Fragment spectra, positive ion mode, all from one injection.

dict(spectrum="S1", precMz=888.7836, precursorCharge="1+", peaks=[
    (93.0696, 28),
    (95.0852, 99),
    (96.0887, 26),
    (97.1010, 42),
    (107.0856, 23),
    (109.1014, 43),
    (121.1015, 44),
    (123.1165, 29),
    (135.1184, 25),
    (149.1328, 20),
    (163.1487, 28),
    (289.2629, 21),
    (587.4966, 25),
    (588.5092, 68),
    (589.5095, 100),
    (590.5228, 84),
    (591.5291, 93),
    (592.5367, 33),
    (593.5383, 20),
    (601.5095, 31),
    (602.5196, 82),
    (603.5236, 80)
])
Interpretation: Small ions: 123.1165 C9H15+, 109.1014 C8H13+, 107.0856 C8H11+, 97.1010 C7H13+, 95.0852 C7H11+, 93.0696 C7H9+. No formula scored well. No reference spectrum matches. RT = 20.8 min Collision energy 30.

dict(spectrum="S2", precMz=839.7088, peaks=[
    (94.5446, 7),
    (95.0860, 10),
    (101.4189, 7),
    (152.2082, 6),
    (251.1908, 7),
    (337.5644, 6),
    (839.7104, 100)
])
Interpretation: Ion formula C52H96NaO6+; adduct and structure open. This ion alone may not settle the call. The spectrum may be mixed. RT = 20.8 min Collision energy 30.

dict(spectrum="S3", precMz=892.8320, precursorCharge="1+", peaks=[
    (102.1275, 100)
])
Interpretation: Best ion formula, uncertain: C56H110NO6+. A better scan would help confirm this. Confidence 0.86. RT = 20.8 min Collision energy 30.

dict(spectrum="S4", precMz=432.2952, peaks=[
    (88.1119, 100, "C5H14N+"),
    (102.1280, 60, "C6H16N+")
])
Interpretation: Best ion formula, uncertain: C22H42NO7+. Confidence 0.72. RT = 20.8 min Collision energy 30.
Structure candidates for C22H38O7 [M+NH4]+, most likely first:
- Ascorbyl palmitate, CCCCCCCCCCCCCCCC(=O)OCC(O)C1OC(=O)C(O)=C1O 14%
- something else 86%

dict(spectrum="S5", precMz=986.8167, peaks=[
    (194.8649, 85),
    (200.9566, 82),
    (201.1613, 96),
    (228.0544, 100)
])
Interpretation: Best ion formula, uncertain: C64H108NO6+. Much of the strong signal is not assigned to this ion. RT = 20.8 min Collision energy 30.

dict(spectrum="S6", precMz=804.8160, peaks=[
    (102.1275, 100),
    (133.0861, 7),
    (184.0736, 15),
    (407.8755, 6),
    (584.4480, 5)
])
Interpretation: Small ions: 133.0861 C6H13O3+, 102.1275 C6H16N+. No formula scored well. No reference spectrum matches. RT = 20.8 min Collision energy 30.

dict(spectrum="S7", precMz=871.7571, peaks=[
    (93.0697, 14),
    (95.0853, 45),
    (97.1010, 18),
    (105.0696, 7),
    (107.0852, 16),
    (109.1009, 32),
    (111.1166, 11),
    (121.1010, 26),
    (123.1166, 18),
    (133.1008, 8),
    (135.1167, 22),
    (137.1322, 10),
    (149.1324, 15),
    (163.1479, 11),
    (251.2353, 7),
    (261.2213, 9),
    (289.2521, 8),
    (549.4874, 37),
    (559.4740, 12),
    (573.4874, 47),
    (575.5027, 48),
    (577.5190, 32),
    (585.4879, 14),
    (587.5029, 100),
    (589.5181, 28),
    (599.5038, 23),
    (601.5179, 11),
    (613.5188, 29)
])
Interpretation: Best ion formula, uncertain: C55H100NO6+. RT = 20.8 min Collision energy 30.

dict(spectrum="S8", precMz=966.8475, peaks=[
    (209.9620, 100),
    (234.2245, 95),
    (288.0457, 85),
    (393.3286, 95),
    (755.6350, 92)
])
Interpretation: Best ion formula, uncertain: C62H112NO6+. A better scan would help confirm this. Much of the strong signal is not assigned to this ion. RT = 20.8 min Collision energy 30.

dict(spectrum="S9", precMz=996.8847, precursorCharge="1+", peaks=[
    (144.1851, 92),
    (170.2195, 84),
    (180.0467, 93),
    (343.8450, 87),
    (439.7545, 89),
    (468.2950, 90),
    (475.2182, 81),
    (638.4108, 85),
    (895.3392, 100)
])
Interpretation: Best ion formula, uncertain: C64H116NO6+. The selected precursor is its M+2 isotope peak. RT = 20.8 min Collision energy 30.

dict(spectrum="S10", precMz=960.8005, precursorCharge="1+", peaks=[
    (102.1276, 100),
    (105.0697, 46, "C8H9+"),
    (109.1011, 92, "C8H13+"),
    (117.0696, 44, "C9H9+"),
    (119.0858, 50, "C9H11+"),
    (121.1013, 52, "C9H13+"),
    (133.1017, 46, "C10H13+"),
    (135.1181, 33),
    (147.1178, 36),
    (173.1333, 33),
    (175.1467, 36),
    (201.1635, 43, "C15H21+"),
    (353.3063, 49, "C25H39N+•"),
    (639.5361, 45, "C45H69NO+•"),
    (641.5541, 77),
    (647.5800, 50)
])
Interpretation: Best ion formula, uncertain: C62H106NO6+. Confidence 0.85. RT = 20.8 min Collision energy 30.

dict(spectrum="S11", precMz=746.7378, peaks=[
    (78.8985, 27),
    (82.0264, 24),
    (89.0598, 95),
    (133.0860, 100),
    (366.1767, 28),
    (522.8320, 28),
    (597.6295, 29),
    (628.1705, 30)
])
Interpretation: Best ion formula, uncertain: C49H96NO3+. A better scan would help confirm this. Confidence 0.74. RT = 20.8 min Collision energy 30.

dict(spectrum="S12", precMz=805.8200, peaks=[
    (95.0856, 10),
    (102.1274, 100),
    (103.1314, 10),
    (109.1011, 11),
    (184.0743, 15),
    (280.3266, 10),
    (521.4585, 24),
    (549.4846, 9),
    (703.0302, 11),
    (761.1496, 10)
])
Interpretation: Small ions: 109.1011 C8H13+, 102.1274 C6H16N+, 95.0856 C7H11+. No formula scored well. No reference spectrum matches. RT = 20.8 min Collision energy 30.

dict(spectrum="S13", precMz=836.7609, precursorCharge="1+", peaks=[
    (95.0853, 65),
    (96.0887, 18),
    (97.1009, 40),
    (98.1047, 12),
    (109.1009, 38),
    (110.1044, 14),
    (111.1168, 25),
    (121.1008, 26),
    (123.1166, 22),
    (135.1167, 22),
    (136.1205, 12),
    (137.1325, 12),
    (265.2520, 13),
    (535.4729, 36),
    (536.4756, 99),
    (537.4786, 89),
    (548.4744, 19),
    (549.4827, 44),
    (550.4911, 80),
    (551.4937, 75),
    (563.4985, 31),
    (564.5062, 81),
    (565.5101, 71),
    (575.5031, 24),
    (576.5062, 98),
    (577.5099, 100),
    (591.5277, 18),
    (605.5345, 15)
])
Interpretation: Ion formula C52H100NO6+; adduct and structure open. The selected precursor is its M+2 isotope peak. RT = 20.8 min Collision energy 30.

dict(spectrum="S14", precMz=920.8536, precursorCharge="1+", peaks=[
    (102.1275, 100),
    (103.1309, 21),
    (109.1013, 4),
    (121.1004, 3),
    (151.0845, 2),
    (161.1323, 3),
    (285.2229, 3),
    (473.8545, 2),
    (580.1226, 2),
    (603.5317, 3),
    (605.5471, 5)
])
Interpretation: Best ion formula, uncertain: C58H112NO6+. The selected precursor is its M+2 isotope peak. Confidence 0.88. RT = 20.8 min Collision energy 30.

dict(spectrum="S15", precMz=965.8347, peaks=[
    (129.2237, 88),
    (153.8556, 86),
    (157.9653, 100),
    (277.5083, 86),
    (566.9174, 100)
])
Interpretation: Best ion formula, uncertain: C62H110NO6+. The selected precursor is its M+1 isotope peak. RT = 20.8 min Collision energy 30.

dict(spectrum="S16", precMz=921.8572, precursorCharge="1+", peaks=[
    (97.1008, 10, "C7H13+"),
    (102.1273, 11, "C6H16N+"),
    (105.0697, 10, "C8H9+"),
    (107.0852, 11, "C8H11+"),
    (109.1010, 20, "C8H13+"),
    (117.0698, 15, "C9H9+"),
    (119.0855, 14, "C9H11+"),
    (121.1009, 21, "C9H13+"),
    (123.1171, 7, "C9H15+"),
    (129.0699, 8, "C10H9+"),
    (131.0853, 19, "C10H11+"),
    (133.1008, 10, "C10H13+"),
    (135.1167, 17, "C10H15+"),
    (145.1010, 12, "C11H13+"),
    (149.1322, 8, "C11H17+"),
    (159.1164, 10, "C12H15+"),
    (161.1321, 7, "C12H17+"),
    (173.1322, 9, "C13H17+"),
    (185.1327, 9, "C14H17+"),
    (187.1477, 7, "C14H19+"),
    (201.1636, 25, "C15H21+"),
    (267.2100, 13, "C20H27+"),
    (285.2202, 9, "C20H29O+"),
    (325.2734, 21, "C20H37O3+"),
    (353.3051, 18, "C22H41O3+"),
    (603.5347, 100),
    (609.4860, 16),
    (637.5170, 17)
])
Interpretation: Best ion formula, uncertain: C57H113N2O6+. This ion alone may not settle the call. Confidence 0.61. RT = 20.8 min Collision energy 30.

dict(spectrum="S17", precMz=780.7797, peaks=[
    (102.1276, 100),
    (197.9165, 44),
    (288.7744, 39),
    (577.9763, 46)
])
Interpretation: Best ion formula, uncertain: C50H102NO4+. Much of the strong signal is not assigned to this ion. RT = 20.8 min Collision energy 30.

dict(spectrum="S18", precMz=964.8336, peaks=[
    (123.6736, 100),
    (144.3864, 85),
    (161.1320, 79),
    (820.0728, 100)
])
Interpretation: Best ion formula, uncertain: C62H110NO6+. A better scan would help confirm this. Much of the strong signal is not assigned to this ion. RT = 20.8 min Collision energy 30.

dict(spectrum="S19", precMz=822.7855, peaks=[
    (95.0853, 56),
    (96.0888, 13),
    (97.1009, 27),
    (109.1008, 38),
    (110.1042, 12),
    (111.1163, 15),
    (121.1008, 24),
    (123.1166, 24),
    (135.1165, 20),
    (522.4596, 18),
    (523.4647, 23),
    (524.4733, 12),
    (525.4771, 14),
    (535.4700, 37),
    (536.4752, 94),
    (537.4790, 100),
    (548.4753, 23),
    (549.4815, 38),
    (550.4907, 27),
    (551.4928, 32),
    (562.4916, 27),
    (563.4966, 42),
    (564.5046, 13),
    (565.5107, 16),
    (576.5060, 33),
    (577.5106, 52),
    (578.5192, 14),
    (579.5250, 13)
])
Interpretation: Small ions: 135.1165 C10H15+, 123.1166 C9H15+, 121.1008 C9H13+, 111.1163 C8H15+, 109.1008 C8H13+, 97.1009 C7H13+, 95.0853 C7H11+. No formula scored well. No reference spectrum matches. RT = 20.8 min Collision energy 30.

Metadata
Species: Caenorhabditis elegans
MS platform: Thermo Orbitrap ID-X Tribrid
Method: positive mode lipidomics, C18
Time: day 1 adult
Material: whole worms (day 1 adults)
Genotype: wild type
Medium: NGM plates with OP50, 51 mM NaCl
This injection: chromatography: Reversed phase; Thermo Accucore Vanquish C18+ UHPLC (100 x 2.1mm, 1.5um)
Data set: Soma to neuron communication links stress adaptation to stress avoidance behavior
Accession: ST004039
